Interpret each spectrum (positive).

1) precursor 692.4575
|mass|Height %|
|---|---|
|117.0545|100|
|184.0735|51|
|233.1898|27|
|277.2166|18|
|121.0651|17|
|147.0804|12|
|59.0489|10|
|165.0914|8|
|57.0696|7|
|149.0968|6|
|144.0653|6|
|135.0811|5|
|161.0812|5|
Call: By mass alone: 144.0653 C6H10NO3+, 121.0651 C8H9O+, 117.0545 C5H9O3+, 59.0489 C3H7O+, 57.0696 C4H9+. It comes off at 19.5 min.

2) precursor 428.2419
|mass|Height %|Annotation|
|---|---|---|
|428.2430|100|precursor|
|191.1795|42|C14H23+|
|236.0554|41|C11H10NO5+|
|396.2170|27|C24H30NO4+ (loss of CH4O)|
|378.2063|23|C24H28NO3+ (loss of CH6O2)|
|258.0760|20|C14H12NO4+|
|272.0917|11|C15H14NO4+|
|238.0711|10|C11H12NO5+|
|260.0914|9|C14H14NO4+|
|206.0448|9|C10H8NO4+|
|410.2333|8|C25H32NO4+ (loss of H2O)|
|332.2005|7|C23H26NO+ (loss of C2H8O4)|
|137.1324|7|C10H17+|
|354.2077|6||
|95.0852|5|C7H11+|
|177.1633|5|C13H21+|
|246.0756|5|C13H12NO4+|
|109.1008|4|C8H13+|
|220.0612|4|C11H10NO4+|
|166.0499|3|C8H8NO3+|
|350.2125|3||
|232.0979|3||
Call: C25H34NO5+; most likely C25H33NO5 as [M+H]+. No structure assigned. It comes off at 19.9 min.

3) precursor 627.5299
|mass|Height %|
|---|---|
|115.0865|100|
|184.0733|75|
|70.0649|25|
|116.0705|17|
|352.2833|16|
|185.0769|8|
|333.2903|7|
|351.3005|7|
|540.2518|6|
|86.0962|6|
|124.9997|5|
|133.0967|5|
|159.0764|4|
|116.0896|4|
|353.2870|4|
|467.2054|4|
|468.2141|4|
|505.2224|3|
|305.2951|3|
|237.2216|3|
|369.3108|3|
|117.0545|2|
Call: By mass alone: 116.0705 C5H10NO2+, 115.0865 C5H11N2O+, 86.0962 C5H12N+, 70.0649 C4H8N+. It comes off at 19.9 min.

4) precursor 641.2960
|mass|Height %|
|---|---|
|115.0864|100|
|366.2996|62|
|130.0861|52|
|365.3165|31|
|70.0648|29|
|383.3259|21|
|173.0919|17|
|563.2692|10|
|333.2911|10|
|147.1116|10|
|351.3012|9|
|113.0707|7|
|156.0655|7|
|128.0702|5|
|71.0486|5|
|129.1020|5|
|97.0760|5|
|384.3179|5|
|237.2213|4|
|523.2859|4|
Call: By mass alone: 173.0919 C7H13N2O3+, 156.0655 C7H10NO3+, 130.0861 C6H12NO2+, 128.0702 C6H10NO2+, 115.0864 C5H11N2O+, 113.0707 C5H9N2O+, 71.0486 C4H7O+, 70.0648 C4H8N+. It comes off at 20.0 min.

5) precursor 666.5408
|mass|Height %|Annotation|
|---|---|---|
|115.0865|100|C5H11N2O+|
|116.0705|48|C5H10NO2+|
|70.0649|38|C4H8N+|
|133.0971|29|C5H13N2O2+|
|172.1081|20|C7H14N3O2+|
|266.2479|18|C17H32NO+|
|237.2208|17|C16H29O+|
|184.0739|12||
|190.1191|9|C7H16N3O3+|
|127.0870|8|C6H11N2O+|
|294.2460|7||
|173.0933|6||
|355.2989|5|C25H39O+|
|121.1012|5|C9H13+|
|426.3434|4||
|408.3270|4||
|444.3531|4||
|293.2628|4||
|394.2025|3||
|249.9595|3||
Call: Ion formula probably C38H72N3O6+. It comes off at 20.1 min.

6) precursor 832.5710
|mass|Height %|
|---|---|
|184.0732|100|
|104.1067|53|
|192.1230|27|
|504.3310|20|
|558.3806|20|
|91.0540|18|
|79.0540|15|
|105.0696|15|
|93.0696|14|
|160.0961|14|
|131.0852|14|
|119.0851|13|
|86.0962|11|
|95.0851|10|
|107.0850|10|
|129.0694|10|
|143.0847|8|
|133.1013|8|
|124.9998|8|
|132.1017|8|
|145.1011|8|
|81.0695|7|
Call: By mass alone: 145.1011 C11H13+, 133.1013 C10H13+, 132.1017 C6H14NO2+, 131.0852 C10H11+, 129.0694 C10H9+, 119.0851 C9H11+, 107.0850 C8H11+, 105.0696 C8H9+, 104.1067 C5H14NO+, 95.0851 C7H11+, 93.0696 C7H9+, 91.0540 C7H7+, 86.0962 C5H12N+, 81.0695 C6H9+, 79.0540 C6H7+. It comes off at 20.1 min.

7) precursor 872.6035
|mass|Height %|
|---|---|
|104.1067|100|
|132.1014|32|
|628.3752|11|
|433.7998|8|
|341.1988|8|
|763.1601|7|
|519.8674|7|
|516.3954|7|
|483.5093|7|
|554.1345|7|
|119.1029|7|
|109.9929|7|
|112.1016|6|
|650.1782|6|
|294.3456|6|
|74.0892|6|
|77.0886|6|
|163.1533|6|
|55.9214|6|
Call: By mass alone: 132.1014 C6H14NO2+, 104.1067 C5H14NO+. It comes off at 20.6 min.

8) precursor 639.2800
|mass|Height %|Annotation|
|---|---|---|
|565.2435|100|C33H33N4O5+ (loss of C3H6O2)|
|465.2274|30||
|480.2512|20||
|566.2466|13||
|503.2448|13||
|521.2544|11||
|565.1721|8||
|479.2423|7||
|565.1337|6||
|537.2509|5||
|466.2310|4||
|580.2831|4||
|547.2323|3||
|504.2464|3||
|579.3039|2||
|149.0952|2||
|501.2362|2||
Call: Ion formula probably C36H39N4O7+. It comes off at 21.3 min.

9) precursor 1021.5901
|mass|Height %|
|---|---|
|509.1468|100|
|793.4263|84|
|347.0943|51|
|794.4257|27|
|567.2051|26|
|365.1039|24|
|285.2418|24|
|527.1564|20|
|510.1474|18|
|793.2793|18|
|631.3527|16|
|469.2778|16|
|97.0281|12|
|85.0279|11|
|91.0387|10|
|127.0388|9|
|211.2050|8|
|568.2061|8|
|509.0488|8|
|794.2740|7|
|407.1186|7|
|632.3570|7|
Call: By mass alone: 127.0388 C6H7O3+, 97.0281 C5H5O2+, 91.0387 C3H7O3+, 85.0279 C4H5O2+. It comes off at 21.8 min.

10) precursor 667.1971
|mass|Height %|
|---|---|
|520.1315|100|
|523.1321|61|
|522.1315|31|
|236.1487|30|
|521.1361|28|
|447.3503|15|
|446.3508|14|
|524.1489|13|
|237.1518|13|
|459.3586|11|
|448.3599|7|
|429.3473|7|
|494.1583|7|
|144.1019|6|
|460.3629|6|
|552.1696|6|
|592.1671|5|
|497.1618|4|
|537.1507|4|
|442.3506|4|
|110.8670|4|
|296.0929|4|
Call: Candidate ion formulas, none certain: C29H35N2O16+ (68% of fragment height). Under C29H35N2O16+: peaks explained: 592.1671 C27H30NO14+, 552.1696 C25H30NO13+, 537.1507 C27H25N2O10+, 497.1618 C18H29N2O14+, 236.1487 C10H22NO5+, 144.1019 C7H14NO2+. It comes off at 22.2 min.

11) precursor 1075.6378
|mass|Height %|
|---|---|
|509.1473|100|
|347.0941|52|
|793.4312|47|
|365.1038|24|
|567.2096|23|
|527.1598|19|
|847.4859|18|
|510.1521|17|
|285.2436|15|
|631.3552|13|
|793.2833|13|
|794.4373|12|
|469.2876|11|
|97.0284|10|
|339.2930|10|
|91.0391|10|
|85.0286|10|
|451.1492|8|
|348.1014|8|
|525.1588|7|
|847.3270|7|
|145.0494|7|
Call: By mass alone: 145.0494 C6H9O4+, 97.0284 C5H5O2+, 91.0391 C3H7O3+, 85.0286 C4H5O2+. It comes off at 22.5 min.

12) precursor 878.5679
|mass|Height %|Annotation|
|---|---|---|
|184.0732|100|C5H15NO4P+|
|124.9997|13|C2H6O4P+|
|86.0962|13|C5H12N+|
|98.9839|2||
Call: Probably PC 44:12, C52H80NO8P, as [M+H]+. It comes off at 22.6 min.

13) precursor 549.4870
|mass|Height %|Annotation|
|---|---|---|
|95.0853|100|C7H11+|
|81.0696|80|C6H9+|
|83.0853|53|C6H11+|
|109.1010|52|C8H13+|
|69.0697|45|C5H9+|
|121.1009|41|C9H13+|
|135.1163|40|C10H15+|
|97.1008|38|C7H13+|
|67.0541|35|C5H7+|
|85.1010|34|C6H13+|
|71.0853|33|C5H11+|
|57.0697|29|C4H9+|
|123.1167|26|C9H15+|
|107.0852|22|C8H11+|
|93.0697|21|C7H9+|
|149.1327|15|C11H17+|
|137.1328|14|C10H17+|
|237.2224|13||
|55.0539|13|C4H7+|
|79.0545|13|C6H7+|
|111.1172|11|C8H15+|
|219.2117|10||
Call: C35H65O4+; most likely C35H66O5 as [M+H-H2O]+. No structure assigned. Likely class: Glycerolipids. It comes off at 23.0 min.

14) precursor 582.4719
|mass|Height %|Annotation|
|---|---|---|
|90.0547|100|C3H8NO2+|
|121.1009|13|C9H13+|
|135.1168|11|C10H15+|
|266.2482|10|C17H32NO+|
|97.1014|9|C7H13+|
|219.2113|8|C16H27+|
|95.0856|6|C7H11+|
|326.2719|6||
|83.0855|5|C6H11+|
|111.1171|5|C8H15+|
|237.2217|5|C16H29O+|
|149.1328|5|C11H17+|
|107.0860|4|C8H11+|
|123.1170|4||
|308.2599|3||
|109.1013|3||
|93.0698|3||
|264.2689|3||
|341.7287|3||
|511.6983|3||
|118.8356|3||
|76.0517|2||
Call: C34H64NO6+; most likely C34H63NO6 as [M+H]+. No structure assigned. Likely class: Carboxylic acids and derivatives. It comes off at 23.3 min.

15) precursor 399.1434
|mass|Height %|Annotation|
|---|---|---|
|371.1487|100|C21H23O6+ (loss of CO)|
|357.1331|68|C20H21O6+ (loss of C2H2O)|
|399.1442|68|precursor|
|343.1175|45|C19H19O6+ (loss of C3H4O)|
|381.1328|12|C22H21O6+ (loss of H2O)|
|384.1189|9||
|353.1392|6||
|371.1106|6||
|339.1225|5|C20H19O5+ (loss of C2H4O2)|
|341.0641|5||
|330.1104|4||
|363.1228|4|C22H19O5+ (loss of 2 H2O)|
|325.1466|4||
|357.0952|4||
|356.1286|3||
|286.0856|3||
|338.0826|3||
|343.0823|2||
|301.1094|2||
Call: C22H23O7+; most likely C22H22O7 as [M+H]+. No structure assigned. It comes off at 23.7 min.

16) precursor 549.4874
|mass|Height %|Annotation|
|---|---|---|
|95.0853|100|C7H11+|
|81.0696|96|C6H9+|
|121.1011|51|C9H13+|
|135.1166|50|C10H15+|
|83.0852|49|C6H11+|
|109.1010|49|C8H13+|
|71.0853|44|C5H11+|
|97.1008|44|C7H13+|
|85.1010|43|C6H13+|
|69.0696|42|C5H9+|
|67.0540|32|C5H7+|
|57.0697|26|C4H9+|
|123.1165|26|C9H15+|
|149.1322|22|C11H17+|
|93.0694|21|C7H9+|
|107.0854|21|C8H11+|
|111.1167|20|C8H15+|
|277.2723|18||
|276.2692|17||
|55.0537|13|C4H7+|
|137.1323|12|C10H17+|
|153.1279|11|C10H17O+|
Call: C35H65O4+; most likely C35H66O5 as [M+H-H2O]+. No structure assigned. Likely class: Glycerolipids. It comes off at 23.8 min.

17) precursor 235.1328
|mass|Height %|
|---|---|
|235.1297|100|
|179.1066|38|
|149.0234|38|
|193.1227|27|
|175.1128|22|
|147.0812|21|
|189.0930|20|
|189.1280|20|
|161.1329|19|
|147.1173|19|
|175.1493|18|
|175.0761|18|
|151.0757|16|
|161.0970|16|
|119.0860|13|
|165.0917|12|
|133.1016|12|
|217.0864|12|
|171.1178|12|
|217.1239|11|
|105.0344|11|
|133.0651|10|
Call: Candidate ion formulas, none certain: C14H19O3+ (21% of fragment height). Mass differences fit C2H2O to 193.1227, CH2O2 to 189.1280, C2H4O2 to 175.1128, C2H2O3 to 161.1329. It comes off at 26.9 min.

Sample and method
Source given for the study: environmental samples
Mass spectrometer: Q Exactive
Preparation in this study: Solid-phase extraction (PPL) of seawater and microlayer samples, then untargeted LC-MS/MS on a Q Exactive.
Material: total organic matter
Extract: solid-phase extraction (PPL)
Setting: seaspray mesocosm
Project: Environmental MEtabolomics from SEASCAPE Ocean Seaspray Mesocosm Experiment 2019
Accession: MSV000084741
